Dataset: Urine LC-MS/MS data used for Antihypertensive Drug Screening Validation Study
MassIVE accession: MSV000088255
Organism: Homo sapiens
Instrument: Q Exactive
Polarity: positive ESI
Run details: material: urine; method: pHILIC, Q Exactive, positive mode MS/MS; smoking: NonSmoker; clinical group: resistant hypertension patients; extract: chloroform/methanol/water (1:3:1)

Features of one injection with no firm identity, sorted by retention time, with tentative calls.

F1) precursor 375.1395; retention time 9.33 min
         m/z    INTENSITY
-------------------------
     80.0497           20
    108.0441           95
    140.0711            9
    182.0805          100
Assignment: Fragments with one fitting formula: 140.0711 C7H10NO2+, 108.0441 C6H6NO+, 80.0497 C5H6N+.

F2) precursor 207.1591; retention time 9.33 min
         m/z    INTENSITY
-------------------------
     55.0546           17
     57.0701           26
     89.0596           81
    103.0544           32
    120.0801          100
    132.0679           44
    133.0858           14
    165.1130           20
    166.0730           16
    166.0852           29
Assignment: Fragments with one fitting formula: 133.0858 C6H13O3+, 89.0596 C4H9O2+, 57.0701 C4H9+. Commonly read as 89.0596 (polyethylene glycol unit), though other structures fit.

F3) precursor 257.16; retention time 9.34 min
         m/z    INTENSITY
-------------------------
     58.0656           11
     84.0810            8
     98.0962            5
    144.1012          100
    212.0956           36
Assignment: Fragments with one fitting formula: 98.0962 C6H12N+, 84.0810 C5H10N+, 58.0656 C3H8N+.

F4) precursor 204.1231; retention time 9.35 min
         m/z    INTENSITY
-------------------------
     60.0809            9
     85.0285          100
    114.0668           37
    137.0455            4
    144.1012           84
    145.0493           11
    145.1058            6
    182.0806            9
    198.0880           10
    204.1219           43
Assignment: Fragments with one fitting formula: 85.0285 C4H5O2+, 60.0809 C3H10N+. Commonly read as 85.0285 (the acylcarnitine marker), though other structures fit.

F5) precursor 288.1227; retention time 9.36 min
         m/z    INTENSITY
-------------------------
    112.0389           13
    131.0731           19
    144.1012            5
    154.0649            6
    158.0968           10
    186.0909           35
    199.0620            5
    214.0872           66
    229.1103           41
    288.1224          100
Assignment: Fragments with one fitting formula: 158.0968 C11H12N+, 112.0389 C5H6NO2+.

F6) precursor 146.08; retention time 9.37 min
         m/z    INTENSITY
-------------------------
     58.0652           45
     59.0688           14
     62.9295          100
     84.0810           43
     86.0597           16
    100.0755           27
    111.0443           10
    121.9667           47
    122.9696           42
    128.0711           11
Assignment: Fragments with one fitting formula: 128.0711 C6H10NO2+, 100.0755 C5H10NO+, 86.0597 C4H8NO+, 84.0810 C5H10N+, 58.0652 C3H8N+. Commonly read as 84.0810 (lysine or pipecolate immonium), though other structures fit.

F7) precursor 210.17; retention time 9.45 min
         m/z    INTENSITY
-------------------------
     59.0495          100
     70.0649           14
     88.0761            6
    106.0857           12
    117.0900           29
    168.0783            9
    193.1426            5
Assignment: Fragments with one fitting formula: 106.0857 C4H12NO2+.

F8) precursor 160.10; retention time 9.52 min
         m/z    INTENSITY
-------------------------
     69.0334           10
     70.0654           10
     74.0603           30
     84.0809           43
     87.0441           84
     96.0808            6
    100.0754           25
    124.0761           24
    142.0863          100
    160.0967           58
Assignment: Unassigned.

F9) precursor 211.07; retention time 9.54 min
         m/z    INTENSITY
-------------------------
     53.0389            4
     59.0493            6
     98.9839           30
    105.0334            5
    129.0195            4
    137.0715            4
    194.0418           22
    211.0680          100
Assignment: Fragments with one fitting formula: 137.0715 C7H9N2O+, 59.0493 C3H7O+, 53.0389 C4H5+.

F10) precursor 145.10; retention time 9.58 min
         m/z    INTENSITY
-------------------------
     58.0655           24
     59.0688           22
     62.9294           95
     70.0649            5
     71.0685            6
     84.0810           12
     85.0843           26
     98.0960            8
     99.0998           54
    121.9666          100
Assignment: Unknown.

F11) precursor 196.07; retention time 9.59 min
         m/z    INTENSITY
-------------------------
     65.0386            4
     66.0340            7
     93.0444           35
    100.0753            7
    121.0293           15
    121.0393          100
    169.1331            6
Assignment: Fragments with one fitting formula: 121.0393 C6H5N2O+, 100.0753 C5H10NO+, 93.0444 C5H5N2+, 66.0340 C4H4N+.

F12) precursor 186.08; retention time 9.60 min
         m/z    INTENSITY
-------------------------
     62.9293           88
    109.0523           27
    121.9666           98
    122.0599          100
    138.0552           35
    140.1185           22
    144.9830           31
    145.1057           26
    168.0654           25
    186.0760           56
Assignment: Unknown.

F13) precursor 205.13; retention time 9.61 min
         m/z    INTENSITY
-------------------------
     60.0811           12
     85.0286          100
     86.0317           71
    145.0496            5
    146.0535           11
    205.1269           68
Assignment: Fragments with one fitting formula: 60.0811 C3H10N+.

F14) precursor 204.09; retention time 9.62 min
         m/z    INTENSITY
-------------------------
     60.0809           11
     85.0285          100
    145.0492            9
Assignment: Fragments with one fitting formula: 60.0809 C3H10N+.

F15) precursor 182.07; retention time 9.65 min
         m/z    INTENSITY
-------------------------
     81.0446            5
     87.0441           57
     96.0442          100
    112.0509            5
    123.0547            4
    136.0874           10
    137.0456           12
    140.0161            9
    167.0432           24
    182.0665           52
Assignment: Fragments with one fitting formula: 87.0441 C4H7O2+.

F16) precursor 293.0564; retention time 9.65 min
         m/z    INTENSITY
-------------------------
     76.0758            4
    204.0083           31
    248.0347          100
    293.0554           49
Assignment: Not annotated.

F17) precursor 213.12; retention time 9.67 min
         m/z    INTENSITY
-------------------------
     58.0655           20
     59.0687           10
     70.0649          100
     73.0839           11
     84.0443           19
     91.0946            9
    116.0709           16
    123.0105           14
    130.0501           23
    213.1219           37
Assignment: Fragments with one fitting formula: 116.0709 C5H10NO2+, 70.0649 C4H8N+, 58.0655 C3H8N+. Commonly read as 70.0649 (proline immonium), though other structures fit.

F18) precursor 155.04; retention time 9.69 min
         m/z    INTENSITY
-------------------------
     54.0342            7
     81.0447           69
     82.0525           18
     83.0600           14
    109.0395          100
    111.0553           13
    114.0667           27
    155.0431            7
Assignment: Fragments with one fitting formula: 81.0447 C4H5N2+, 54.0342 C3H4N+.

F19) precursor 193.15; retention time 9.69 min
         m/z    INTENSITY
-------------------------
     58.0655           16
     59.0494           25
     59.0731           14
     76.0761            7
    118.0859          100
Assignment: Fragments with one fitting formula: 58.0655 C3H8N+.

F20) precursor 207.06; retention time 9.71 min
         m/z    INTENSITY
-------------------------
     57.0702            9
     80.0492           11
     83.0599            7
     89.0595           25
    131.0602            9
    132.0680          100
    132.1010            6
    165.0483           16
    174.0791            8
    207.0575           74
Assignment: Fragments with one fitting formula: 131.0602 C8H7N2+, 83.0599 C4H7N2+, 80.0492 C5H6N+.

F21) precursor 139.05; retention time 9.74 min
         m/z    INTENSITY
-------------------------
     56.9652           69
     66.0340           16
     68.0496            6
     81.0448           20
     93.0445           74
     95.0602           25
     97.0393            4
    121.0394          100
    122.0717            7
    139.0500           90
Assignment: Fragments with one fitting formula: 95.0602 C5H7N2+, 93.0445 C5H5N2+, 81.0448 C4H5N2+, 68.0496 C4H6N+, 66.0340 C4H4N+.

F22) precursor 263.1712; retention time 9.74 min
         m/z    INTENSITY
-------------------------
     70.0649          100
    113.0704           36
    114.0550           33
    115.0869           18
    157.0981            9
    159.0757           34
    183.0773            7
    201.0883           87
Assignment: Fragments with one fitting formula: 115.0869 C5H11N2O+, 114.0550 C5H8NO2+, 70.0649 C4H8N+. Commonly read as 70.0649 (proline immonium), though other structures fit.

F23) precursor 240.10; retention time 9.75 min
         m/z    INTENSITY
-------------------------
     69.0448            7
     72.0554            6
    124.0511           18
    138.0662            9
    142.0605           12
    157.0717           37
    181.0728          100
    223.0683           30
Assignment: Fragments with one fitting formula: 72.0554 C2H6N3+, 69.0448 C3H5N2+.

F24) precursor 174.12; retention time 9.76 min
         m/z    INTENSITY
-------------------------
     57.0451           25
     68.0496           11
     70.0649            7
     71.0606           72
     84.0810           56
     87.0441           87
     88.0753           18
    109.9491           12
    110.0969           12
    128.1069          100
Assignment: Not annotated.

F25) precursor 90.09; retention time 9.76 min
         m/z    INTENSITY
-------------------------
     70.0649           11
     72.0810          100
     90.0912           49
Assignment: Fragments with one fitting formula: 72.0810 C4H10N+.

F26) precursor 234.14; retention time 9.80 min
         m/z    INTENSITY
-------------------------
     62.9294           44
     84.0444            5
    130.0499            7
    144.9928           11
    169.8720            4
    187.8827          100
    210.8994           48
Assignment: Unassigned.

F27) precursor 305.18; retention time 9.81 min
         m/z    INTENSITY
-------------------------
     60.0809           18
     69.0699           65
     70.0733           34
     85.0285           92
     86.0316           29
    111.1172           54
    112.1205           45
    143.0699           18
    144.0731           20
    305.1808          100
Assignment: Fragments with one fitting formula: 111.1172 C8H15+, 85.0285 C4H5O2+, 69.0699 C5H9+, 60.0809 C3H10N+. Commonly read as 85.0285 (the acylcarnitine marker), though other structures fit.

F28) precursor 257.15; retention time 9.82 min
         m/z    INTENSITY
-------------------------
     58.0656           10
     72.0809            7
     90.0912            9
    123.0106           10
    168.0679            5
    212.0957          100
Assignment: Fragments with one fitting formula: 90.0912 C4H12NO+, 72.0809 C4H10N+, 58.0656 C3H8N+.

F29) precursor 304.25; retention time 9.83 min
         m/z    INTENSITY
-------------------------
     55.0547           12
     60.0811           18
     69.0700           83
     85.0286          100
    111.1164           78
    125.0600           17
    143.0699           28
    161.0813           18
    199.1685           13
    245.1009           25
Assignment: Fragments with one fitting formula: 161.0813 C7H13O4+, 111.1164 C8H15+, 85.0286 C4H5O2+, 69.0700 C5H9+, 60.0811 C3H10N+, 55.0547 C4H7+. Commonly read as 85.0286 (the acylcarnitine marker), though other structures fit.

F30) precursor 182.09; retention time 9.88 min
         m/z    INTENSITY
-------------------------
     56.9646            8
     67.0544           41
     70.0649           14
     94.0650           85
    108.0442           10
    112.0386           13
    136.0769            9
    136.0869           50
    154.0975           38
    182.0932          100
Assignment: Fragments with one fitting formula: 70.0649 C4H8N+. Commonly read as 70.0649 (proline immonium), though other structures fit.

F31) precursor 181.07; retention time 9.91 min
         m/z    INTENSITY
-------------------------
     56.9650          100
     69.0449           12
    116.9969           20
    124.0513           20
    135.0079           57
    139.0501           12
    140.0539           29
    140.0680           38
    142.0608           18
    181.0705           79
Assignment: Fragments with one fitting formula: 142.0608 C5H8N3O2+, 139.0501 C6H7N2O2+, 69.0449 C3H5N2+.

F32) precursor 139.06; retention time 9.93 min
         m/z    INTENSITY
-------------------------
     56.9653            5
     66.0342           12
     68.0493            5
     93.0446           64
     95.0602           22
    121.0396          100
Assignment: Fragments with one fitting formula: 95.0602 C5H7N2+, 93.0446 C5H5N2+, 66.0342 C4H4N+.

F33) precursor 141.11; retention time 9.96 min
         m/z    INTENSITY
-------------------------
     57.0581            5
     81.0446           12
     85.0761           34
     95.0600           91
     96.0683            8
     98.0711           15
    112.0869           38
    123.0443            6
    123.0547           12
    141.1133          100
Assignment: No confident match or formula.

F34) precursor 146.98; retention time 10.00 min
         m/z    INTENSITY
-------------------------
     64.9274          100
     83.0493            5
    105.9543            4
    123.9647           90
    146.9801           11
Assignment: Reads as inorganic or metal-containing ion. Estimated probability 0.80.
